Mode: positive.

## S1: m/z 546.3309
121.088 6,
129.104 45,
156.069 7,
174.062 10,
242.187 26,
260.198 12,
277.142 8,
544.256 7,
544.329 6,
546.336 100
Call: No confident formula. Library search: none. It comes off at 2.3 min.

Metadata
Source: Mus musculus
MS platform: maXis
Treatment: poly I:C, Streptococcus
Material: brain
Project: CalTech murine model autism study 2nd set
